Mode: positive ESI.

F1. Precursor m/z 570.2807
1) [60.0451, 14.95] <C2H6NO+>
2) [67.0549, 20.01] <C5H7+>
3) [69.0705, 10.00] <C5H9+>
4) [79.0548, 17.11] <C6H7+>
5) [81.0704, 21.88] <C6H9+>
6) [86.0970, 9.36] <C5H12N+>
7) [88.0398, 100.00] <C3H6NO2+>
8) [89.0602, 11.56] <C4H9O2+>
9) [91.0547, 22.50] <C7H7+>
10) [93.0704, 27.12] <C7H9+>
11) [95.0859, 20.92] <C7H11+>
12) [98.9846, 27.91] <H4O4P+>
13) [104.1073, 32.86] <C5H14NO+>
14) [105.0702, 15.70] <C8H9+>
15) [106.0503, 44.38] <C3H8NO3+>
16) [107.0859, 14.84] <C8H11+>
17) [109.1015, 19.69] <C8H13+>
18) [117.0704, 13.31] <C9H9+>
19) [119.0858, 22.97] <C9H11+>
20) [121.1016, 15.16] <C9H13+>
21) [131.0859, 24.05] <C10H11+>
22) [133.0860, 7.43] <C6H13O3+>
23) [133.1012, 17.61] <C10H13+>
24) [135.1170, 8.25] <C10H15+>
25) [143.0852, 6.41] <C11H11+>
26) [145.1012, 13.88] <C11H13+>
27) [155.0104, 15.22] <C3H8O5P+>
28) [157.1014, 10.06] <C12H13+>
29) [159.1169, 14.76] <C12H15+>
30) [171.1171, 13.11] <C13H15+>
31) [173.0209, 16.86] <C3H10O6P+>
32) [173.1331, 8.06] <C13H17+>
33) [184.0735, 65.77] <C5H15NO4P+>
34) [185.1328, 8.01] <C14H17+>
35) [187.1480, 6.42] <C14H19+>
36) [385.2739, 16.67] <C25H37O3+>
Assignment: A weak lead: LPS 22:6, C28H44NO9P, [M+H]+. RT 13.0 min. Energy setting: 30.

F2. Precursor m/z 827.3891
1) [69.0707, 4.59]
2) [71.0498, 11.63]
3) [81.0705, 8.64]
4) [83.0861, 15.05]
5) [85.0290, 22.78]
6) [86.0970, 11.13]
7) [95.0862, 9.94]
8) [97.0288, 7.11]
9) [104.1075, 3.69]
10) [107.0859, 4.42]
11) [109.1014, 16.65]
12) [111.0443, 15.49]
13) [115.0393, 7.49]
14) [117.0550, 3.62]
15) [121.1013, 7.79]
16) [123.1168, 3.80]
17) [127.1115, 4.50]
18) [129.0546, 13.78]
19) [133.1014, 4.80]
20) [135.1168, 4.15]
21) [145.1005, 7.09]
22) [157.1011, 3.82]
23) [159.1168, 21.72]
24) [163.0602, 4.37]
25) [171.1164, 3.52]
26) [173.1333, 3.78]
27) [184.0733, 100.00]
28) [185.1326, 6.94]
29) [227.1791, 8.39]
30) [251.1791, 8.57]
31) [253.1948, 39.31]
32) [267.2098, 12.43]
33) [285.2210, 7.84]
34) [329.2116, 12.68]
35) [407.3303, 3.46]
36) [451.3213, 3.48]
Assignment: Low-mass fragments fit 159.1168 C12H15+, 129.0546 C6H9O3+, 121.1013 C9H13+, 115.0393 C5H7O3+, 111.0443 C6H7O2+, 109.1014 C8H13+, 97.0288 C5H5O2+, 95.0862 C7H11+, 86.0970 C5H12N+, 85.0290 C4H5O2+, 83.0861 C6H11+, 81.0705 C6H9+, 71.0498 C4H7O+. RT 13.0 min. Energy setting: 30.

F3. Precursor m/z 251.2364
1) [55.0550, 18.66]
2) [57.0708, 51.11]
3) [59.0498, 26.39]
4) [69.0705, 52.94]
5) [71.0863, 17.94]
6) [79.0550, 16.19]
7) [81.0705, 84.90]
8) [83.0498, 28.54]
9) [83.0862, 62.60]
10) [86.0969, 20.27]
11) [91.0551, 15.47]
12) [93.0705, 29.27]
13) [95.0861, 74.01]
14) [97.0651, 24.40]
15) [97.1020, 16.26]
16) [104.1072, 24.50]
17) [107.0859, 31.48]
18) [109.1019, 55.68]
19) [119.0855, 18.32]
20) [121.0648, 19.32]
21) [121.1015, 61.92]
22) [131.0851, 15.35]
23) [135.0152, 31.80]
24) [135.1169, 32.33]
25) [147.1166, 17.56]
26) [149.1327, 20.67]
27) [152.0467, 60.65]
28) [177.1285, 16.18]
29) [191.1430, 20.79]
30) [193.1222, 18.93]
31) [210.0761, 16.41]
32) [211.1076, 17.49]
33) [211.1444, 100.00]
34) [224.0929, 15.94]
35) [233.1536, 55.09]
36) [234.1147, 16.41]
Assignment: Low-mass fragments fit 149.1327 C11H17+, 135.1169 C10H15+, 121.1015 C9H13+, 109.1019 C8H13+, 107.0859 C8H11+, 97.1020 C7H13+, 97.0651 C6H9O+, 95.0861 C7H11+, 93.0705 C7H9+, 83.0862 C6H11+, 83.0498 C5H7O+, 81.0705 C6H9+, 79.0550 C6H7+, 71.0863 C5H11+, 69.0705 C5H9+, 59.0498 C3H7O+. RT 13.0 min. Energy setting: 30.

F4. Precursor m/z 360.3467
1) [57.0707, 3.73] <C4H9+>
2) [60.0451, 4.60] <C2H6NO+>
3) [67.0550, 1.81] <C5H7+>
4) [69.0705, 1.48] <C5H9+>
5) [71.0862, 3.58] <C5H11+>
6) [73.0290, 5.63] <C3H5O2+>
7) [81.0704, 3.93] <C6H9+>
8) [83.0860, 1.36] <C6H11+>
9) [85.1017, 2.47] <C6H13+>
10) [88.0762, 12.12] <C4H10NO+>
11) [93.0703, 0.63]
12) [95.0860, 4.30] <C7H11+>
13) [97.1014, 0.71]
14) [102.0554, 0.70]
15) [102.0917, 2.47] <C5H12NO+>
16) [105.0700, 0.65]
17) [108.0118, 0.61]
18) [109.1016, 2.50] <C8H13+>
19) [114.0727, 0.74]
20) [121.1014, 1.65] <C9H13+>
21) [123.1172, 1.44] <C9H15+>
22) [126.0221, 23.12]
23) [133.1009, 1.36] <C10H13+>
24) [135.1169, 1.11] <C10H15+>
25) [150.1125, 8.50] <C6H16NO3+>
26) [184.0741, 0.70]
27) [217.1940, 0.62]
28) [235.2052, 1.50]
29) [270.2791, 4.68] <C17H36NO+>
30) [282.2798, 1.57] <C18H36NO+>
31) [288.2891, 4.05]
32) [298.3104, 17.71] <C19H40NO+>
33) [299.3146, 2.87]
34) [342.2453, 0.65]
35) [342.3360, 1.61]
36) [360.3474, 100.00] <precursor>
Assignment: The ion is C21H46NO3+. RT 13.0 min. Energy setting: 30.
Possible structures for C21H45NO3 [M+H]+ (probability): CCCCCCCCCCCCCCCN(CCO)CCOCCO (in silico): 14%; something else: 86%

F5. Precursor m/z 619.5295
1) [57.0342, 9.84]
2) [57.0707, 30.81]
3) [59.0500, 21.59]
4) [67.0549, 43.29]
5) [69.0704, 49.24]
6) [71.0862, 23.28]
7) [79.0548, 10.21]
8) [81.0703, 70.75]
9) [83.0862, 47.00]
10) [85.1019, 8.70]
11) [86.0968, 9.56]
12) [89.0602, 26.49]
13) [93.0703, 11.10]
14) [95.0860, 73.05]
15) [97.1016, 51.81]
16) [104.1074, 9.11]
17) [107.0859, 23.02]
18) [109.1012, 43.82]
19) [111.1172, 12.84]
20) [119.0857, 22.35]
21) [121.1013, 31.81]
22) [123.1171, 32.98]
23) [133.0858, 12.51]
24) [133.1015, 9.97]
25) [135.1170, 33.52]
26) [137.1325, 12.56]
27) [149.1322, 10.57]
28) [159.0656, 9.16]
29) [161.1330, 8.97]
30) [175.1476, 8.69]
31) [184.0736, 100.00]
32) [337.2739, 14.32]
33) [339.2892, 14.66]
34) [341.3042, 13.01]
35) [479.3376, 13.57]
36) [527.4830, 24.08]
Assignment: Low-mass fragments fit 161.1330 C12H17+, 159.0656 C7H11O4+, 137.1325 C10H17+, 135.1170 C10H15+, 133.1015 C10H13+, 123.1171 C9H15+, 121.1013 C9H13+, 119.0857 C9H11+, 111.1172 C8H15+, 109.1012 C8H13+, 107.0859 C8H11+, 104.1074 C5H14NO+, 97.1016 C7H13+, 95.0860 C7H11+, 93.0703 C7H9+, 89.0602 C4H9O2+, 86.0968 C5H12N+, 85.1019 C6H13+, 83.0862 C6H11+, 81.0703 C6H9+, 79.0548 C6H7+, 71.0862 C5H11+, 69.0704 C5H9+, 67.0549 C5H7+, 57.0342 C3H5O+. Commonly read as 89.0602 (polyethylene glycol unit), though other structures fit. RT 13.0 min. Energy setting: 30.

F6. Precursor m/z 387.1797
1) [105.0702, 100.00] <C8H9+>
2) [106.0735, 4.57]
3) [121.0649, 2.80]
Assignment: [M+H]+ of C22H26O6; best candidate, uncertain: Cc1ccc(C2OC3COC(c4ccc(C)cc4)OC3C(C(O)CO)O2)cc1. RT 13.0 min. Energy setting: 30.
Possible structures for C22H26O6 [M+H]+ (probability): Cc1ccc(C2OC3COC(c4ccc(C)cc4)OC3C(C(O)CO)O2)cc1: 51%; Cc1ccc(C2OCC(C3OC(c4ccc(C)cc4)OC3C(O)CO)O2)cc1: 5%; Cc1ccc(C2OCC(C(O)C(O)C3COC(c4ccc(C)cc4)O3)O2)cc1: 4%; something else: 40%

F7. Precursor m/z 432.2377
1) [69.0342, 6.58] <C4H5O+>
2) [105.0702, 100.00] <C8H9+>
3) [106.0735, 4.47]
4) [111.0443, 2.87]
5) [119.0493, 2.11]
6) [121.0650, 32.20] <C8H9O+>
7) [129.0547, 6.73] <C6H9O3+>
8) [147.0651, 5.88] <C6H11O4+>
Assignment: Best ion formula, uncertain: C24H34NO6+. RT 13.0 min. Energy setting: 30.

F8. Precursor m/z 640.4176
1) [86.0970, 5.05] <C5H12N+>
2) [104.1074, 5.95] <C5H14NO+>
3) [184.0735, 100.00] <C5H15NO4P+>
4) [185.0771, 2.67]
5) [324.3068, 2.17]
Assignment: Likely formula C31H62NO10P ([M+H]+, ion C31H63NO10P+). RT 13.0 min. Energy setting: 30.
Possible structures (probability): CCCCCCCCCCCCCCCC(=O)OCC(COP(=O)(O)OCC[N+](C)(C)C)OC(=O)CCCC(OC)OC as [M+H]+: 19%; COC(=O)CCCCCCCCCCCCCCCOCC(COP(=O)([O-])OCC[N+](C)(C)C)OCCCCC(=O)OC as [M+H]+: 4%; something else: 77%

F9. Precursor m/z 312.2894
1) [55.0551, 7.97] <C4H7+>
2) [56.0503, 11.92] <C3H6N+>
3) [57.0707, 21.91] <C4H9+>
4) [60.0452, 7.13] <C2H6NO+>
5) [67.0549, 15.36] <C5H7+>
6) [68.0502, 7.51] <C4H6N+>
7) [69.0705, 26.64] <C5H9+>
8) [71.0862, 18.33] <C5H11+>
9) [79.0547, 8.98] <C6H7+>
10) [81.0704, 27.27] <C6H9+>
11) [83.0860, 21.81] <C6H11+>
12) [85.1018, 13.21] <C6H13+>
13) [86.0605, 100.00] <C4H8NO+>
14) [91.0547, 9.12] <C7H7+>
15) [93.0703, 10.40] <C7H9+>
16) [95.0859, 46.56] <C7H11+>
17) [97.1016, 19.70] <C7H13+>
18) [100.0761, 5.80] <C5H10NO+>
19) [105.0702, 11.24] <C8H9+>
20) [107.0861, 8.69] <C8H11+>
21) [109.1015, 23.36] <C8H13+>
22) [111.1169, 8.33] <C8H15+>
23) [119.0857, 9.95] <C9H11+>
24) [121.1014, 10.48] <C9H13+>
25) [123.1169, 7.59] <C9H15+>
26) [133.1013, 12.76] <C10H13+>
27) [135.1170, 8.75] <C10H15+>
28) [147.1168, 11.33] <C11H15+>
29) [253.2160, 20.76] <C16H29O2+>
30) [259.2422, 5.92] <C19H31+>
31) [264.2687, 19.01] <C18H34N+>
32) [272.2945, 11.79]
33) [276.2683, 12.95] <C19H34N+>
34) [294.2791, 73.88] <C19H36NO+>
35) [295.2820, 9.03]
36) [312.2894, 4.61] <precursor>
Assignment: A weak lead: SPB 19:2;O2, C19H37NO2, [M+H]+. RT 13.0 min. Energy setting: 30.

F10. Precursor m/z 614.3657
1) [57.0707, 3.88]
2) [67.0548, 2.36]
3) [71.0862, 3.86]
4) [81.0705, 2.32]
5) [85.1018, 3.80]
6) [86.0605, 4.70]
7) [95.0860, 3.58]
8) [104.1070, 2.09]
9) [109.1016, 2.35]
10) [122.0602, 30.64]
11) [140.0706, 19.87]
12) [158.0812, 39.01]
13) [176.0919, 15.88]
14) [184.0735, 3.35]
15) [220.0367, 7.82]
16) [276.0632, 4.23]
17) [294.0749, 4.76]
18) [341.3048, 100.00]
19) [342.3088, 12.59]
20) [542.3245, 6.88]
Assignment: Candidate ion formulas, none certain: C28H57NO11P+ (score 0.71, explains 91%); C33H53NNaO8+ (score 0.21, explains 91%). Assuming C28H57NO11P+: assigned ions: 542.3245 C28H49NO7P+, 341.3048 C21H41O3+, 294.0749 C10H17NO7P+, 276.0632 C10H15NO6P+, 220.0367 C7H11NO5P+, 176.0919 C7H14NO4+, 158.0812 C7H12NO3+, 140.0706 C7H10NO2+, 122.0602 C7H8NO+, 86.0605 C4H8NO+. RT 13.1 min. Energy setting: 30.

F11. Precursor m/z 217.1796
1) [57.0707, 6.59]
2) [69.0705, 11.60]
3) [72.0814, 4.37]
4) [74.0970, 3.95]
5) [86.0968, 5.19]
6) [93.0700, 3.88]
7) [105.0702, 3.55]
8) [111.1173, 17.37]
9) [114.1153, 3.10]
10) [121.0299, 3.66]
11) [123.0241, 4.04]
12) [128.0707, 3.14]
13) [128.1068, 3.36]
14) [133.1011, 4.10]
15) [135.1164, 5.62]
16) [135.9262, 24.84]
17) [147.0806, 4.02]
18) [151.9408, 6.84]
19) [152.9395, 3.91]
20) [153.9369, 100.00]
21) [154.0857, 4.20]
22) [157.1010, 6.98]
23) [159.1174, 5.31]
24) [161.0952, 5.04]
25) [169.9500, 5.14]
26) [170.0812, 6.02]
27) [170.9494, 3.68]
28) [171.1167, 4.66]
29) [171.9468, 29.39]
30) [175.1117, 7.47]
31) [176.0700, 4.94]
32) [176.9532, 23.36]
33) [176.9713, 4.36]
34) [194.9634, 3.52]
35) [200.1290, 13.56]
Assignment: Best ion formula, uncertain: C12H25O3+. This ion alone may not settle the call. Some main peaks are unassigned, so the spectrum may be mixed. RT 13.1 min. Energy setting: 30.

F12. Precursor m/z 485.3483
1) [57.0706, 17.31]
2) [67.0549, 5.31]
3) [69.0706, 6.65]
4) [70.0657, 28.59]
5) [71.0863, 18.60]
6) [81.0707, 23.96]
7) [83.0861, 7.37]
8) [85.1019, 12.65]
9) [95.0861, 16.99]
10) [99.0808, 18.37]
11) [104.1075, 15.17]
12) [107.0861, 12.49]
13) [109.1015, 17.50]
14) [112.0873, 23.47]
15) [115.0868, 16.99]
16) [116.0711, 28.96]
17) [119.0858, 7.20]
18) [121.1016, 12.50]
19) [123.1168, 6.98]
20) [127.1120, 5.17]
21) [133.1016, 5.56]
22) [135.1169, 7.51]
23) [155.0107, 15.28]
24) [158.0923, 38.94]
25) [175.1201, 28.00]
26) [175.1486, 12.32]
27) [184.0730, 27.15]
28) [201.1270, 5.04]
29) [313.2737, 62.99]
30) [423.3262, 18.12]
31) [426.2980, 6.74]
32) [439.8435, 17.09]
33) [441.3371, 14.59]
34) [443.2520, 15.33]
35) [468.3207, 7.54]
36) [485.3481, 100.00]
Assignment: Candidate ion formulas, none certain: C28H45N4O3+ (score 0.61, explains 72%). The first would be C28H44N4O3 as [M+H]+. Assuming C28H45N4O3+: peaks explained: 313.2737 C19H37O3+, 201.1270 C14H17O+, 184.0730 C7H10N3O3+, 175.1486 C13H19+, 175.1201 C6H15N4O2+, 158.0923 C6H12N3O2+, 135.1169 C10H15+, 133.1016 C10H13+, 127.1120 C8H15O+, 123.1168 C9H15+, 121.1016 C9H13+, 119.0858 C9H11+, 116.0711 C5H10NO2+, 115.0868 C5H11N2O+, 112.0873 C5H10N3+, 109.1015 C8H13+, 107.0861 C8H11+, 104.1075 C5H14NO+, 99.0808 C6H11O+, 95.0861 C7H11+, 85.1019 C6H13+, 83.0861 C6H11+, 81.0707 C6H9+, 71.0863 C5H11+, 70.0657 C4H8N+, 69.0706 C5H9+, 67.0549 C5H7+, 57.0706 C4H9+. RT 13.1 min. Energy setting: 30.

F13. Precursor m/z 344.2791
1) [57.0708, 14.04] <C4H9+>
2) [60.0452, 7.91] <C2H6NO+>
3) [69.0706, 2.75]
4) [70.0658, 1.74]
5) [71.0863, 11.25] <C5H11+>
6) [73.0290, 63.82] <C3H5O2+>
7) [74.0607, 3.94] <C3H8NO+>
8) [78.9634, 1.84]
9) [81.0707, 3.68] <C6H9+>
10) [85.1018, 7.02] <C6H13+>
11) [87.0444, 1.91]
12) [88.0761, 7.40] <C4H10NO+>
13) [101.0602, 16.21] <C5H9O2+>
14) [109.1015, 2.85]
15) [116.0708, 34.23] <C5H10NO2+>
16) [123.1171, 2.65]
17) [130.0863, 1.94]
18) [134.0816, 2.23]
19) [136.9194, 2.09]
20) [184.0731, 3.55]
21) [209.8750, 2.40]
22) [226.2521, 12.21]
23) [240.0245, 1.79]
24) [270.2786, 13.51]
25) [272.2591, 14.05] <C16H34NO2+>
26) [282.2792, 3.32] <C18H36NO+>
27) [284.2956, 2.27]
28) [298.2744, 78.32] <C18H36NO2+>
29) [298.3053, 2.68]
30) [299.2764, 7.21]
31) [308.2950, 2.46]
32) [326.2716, 2.08]
33) [326.3050, 80.13]
34) [327.3101, 13.59]
35) [331.7273, 1.77]
36) [344.2793, 100.00] <precursor>
Assignment: Best ion formula, uncertain: C19H38NO4+. RT 13.1 min. Energy setting: 30.

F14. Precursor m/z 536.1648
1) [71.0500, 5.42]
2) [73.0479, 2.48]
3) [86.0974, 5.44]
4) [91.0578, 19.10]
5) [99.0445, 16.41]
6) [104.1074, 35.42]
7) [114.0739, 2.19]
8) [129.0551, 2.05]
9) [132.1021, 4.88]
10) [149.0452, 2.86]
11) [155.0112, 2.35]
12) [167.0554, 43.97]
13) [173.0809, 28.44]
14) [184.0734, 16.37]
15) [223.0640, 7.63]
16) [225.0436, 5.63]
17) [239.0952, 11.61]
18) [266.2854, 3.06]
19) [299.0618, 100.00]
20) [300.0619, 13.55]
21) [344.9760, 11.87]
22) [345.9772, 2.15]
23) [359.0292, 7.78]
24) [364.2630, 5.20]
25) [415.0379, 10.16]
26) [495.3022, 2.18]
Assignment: Likely siloxane background ion. RT 13.1 min. Energy setting: 30.

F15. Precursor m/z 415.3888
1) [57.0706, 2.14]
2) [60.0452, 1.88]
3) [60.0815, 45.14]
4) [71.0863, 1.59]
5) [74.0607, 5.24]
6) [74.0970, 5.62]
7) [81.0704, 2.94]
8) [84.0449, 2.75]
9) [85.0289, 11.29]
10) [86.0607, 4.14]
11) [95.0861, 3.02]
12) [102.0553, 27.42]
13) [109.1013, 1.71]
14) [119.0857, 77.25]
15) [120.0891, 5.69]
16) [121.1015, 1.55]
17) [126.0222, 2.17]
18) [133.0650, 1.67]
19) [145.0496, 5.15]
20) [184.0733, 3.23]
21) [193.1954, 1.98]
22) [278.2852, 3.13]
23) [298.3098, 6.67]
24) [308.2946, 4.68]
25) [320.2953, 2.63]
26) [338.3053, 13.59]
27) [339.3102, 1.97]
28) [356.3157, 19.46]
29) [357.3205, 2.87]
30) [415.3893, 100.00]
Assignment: Mass differences fit C3H9N to 356.3157. Low-mass fragments fit 119.0857 C9H11+, 102.0553 C4H8NO2+, 86.0607 C4H8NO+, 85.0289 C4H5O2+, 74.0970 C4H12N+, 74.0607 C3H8NO+. RT 13.2 min. Energy setting: 30.

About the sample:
Species: Mus musculus
MS platform: Thermo Q Exactive Orbitrap
Study design: Mice underwent unilateral renal ischemia-reperfusion (UIR) or sham surgery, then received FG4592 or vehicle daily for 18 days. Kidney metabolomes at day 21 were compared to study the AKI to CKD transition and the effect of FG4592.
This injection: material: kidney; treatment: sham surgery; method: positive mode; time: day 21 after surgery; strain: C57BL/6
Title: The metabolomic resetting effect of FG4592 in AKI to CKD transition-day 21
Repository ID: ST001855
